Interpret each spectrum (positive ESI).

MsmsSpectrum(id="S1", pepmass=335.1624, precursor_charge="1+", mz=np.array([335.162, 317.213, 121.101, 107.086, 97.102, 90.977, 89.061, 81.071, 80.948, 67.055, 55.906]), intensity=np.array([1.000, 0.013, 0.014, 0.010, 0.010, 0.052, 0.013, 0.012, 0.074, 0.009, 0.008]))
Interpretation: By mass alone: 107.086 C8H11+, 97.102 C7H13+, 81.071 C6H9+, 67.055 C5H7+. Retention 21.9 min.

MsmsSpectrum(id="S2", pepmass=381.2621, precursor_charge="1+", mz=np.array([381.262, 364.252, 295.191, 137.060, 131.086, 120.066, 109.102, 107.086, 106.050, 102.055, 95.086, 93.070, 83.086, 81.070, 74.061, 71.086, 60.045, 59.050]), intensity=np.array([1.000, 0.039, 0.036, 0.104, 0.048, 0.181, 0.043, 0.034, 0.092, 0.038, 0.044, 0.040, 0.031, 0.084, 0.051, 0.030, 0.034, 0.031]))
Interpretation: Ion formula C20H38NaO5+; adduct and structure open. Another ion of the same compound would help confirm this. (p = 0.97). Retention 22.0 min.
Peak assignments: m/z 59.050 C3H7O+ | m/z 71.086 C5H11+ | m/z 81.070 C6H9+ | m/z 83.086 C6H11+ | m/z 93.070 C7H9+ | m/z 95.086 C7H11+ | m/z 107.086 C8H11+ | m/z 109.102 C8H13+ | m/z 131.086 C10H11+ | m/z 137.060 C8H9O2+ | m/z 381.262 C20H38NaO5+ precursor

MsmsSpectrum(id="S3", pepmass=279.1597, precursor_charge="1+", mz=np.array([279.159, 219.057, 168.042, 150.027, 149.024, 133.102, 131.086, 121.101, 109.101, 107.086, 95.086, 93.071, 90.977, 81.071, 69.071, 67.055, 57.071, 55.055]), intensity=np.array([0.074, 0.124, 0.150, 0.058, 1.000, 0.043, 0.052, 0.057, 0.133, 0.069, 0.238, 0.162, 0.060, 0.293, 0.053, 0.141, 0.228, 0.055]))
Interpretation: Likely formula C16H22O4 ([M+H]+, ion C16H23O4+). (p = 0.97). Retention 22.0 min.
Ranked candidates for C16H22O4 [M+H]+: Dibutyl phthalate, CCCCOC(=O)c1ccccc1C(=O)OCCCC, p=0.30 | Diisobutyl phthalate, CC(C)COC(=O)c1ccccc1C(=O)OCC(C)C, p=0.06 | none of these, p=0.64
Peak assignments: m/z 55.055 C4H7+ | m/z 57.071 C4H9+ | m/z 67.055 C5H7+ | m/z 69.071 C5H9+ | m/z 81.071 C6H9+ | m/z 93.071 C7H9+ | m/z 95.086 C7H11+ | m/z 107.086 C8H11+ | m/z 109.101 C8H13+ | m/z 121.101 C9H13+ | m/z 131.086 C10H11+ | m/z 133.102 C10H13+ | m/z 149.024 C8H5O3+ | m/z 168.042 C8H8O4+• | m/z 279.159 C16H23O4+ precursor

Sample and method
Sample origin: Cyrtopodium glutiniferum
Mass spectrometer: Q Exactive Plus
Preparation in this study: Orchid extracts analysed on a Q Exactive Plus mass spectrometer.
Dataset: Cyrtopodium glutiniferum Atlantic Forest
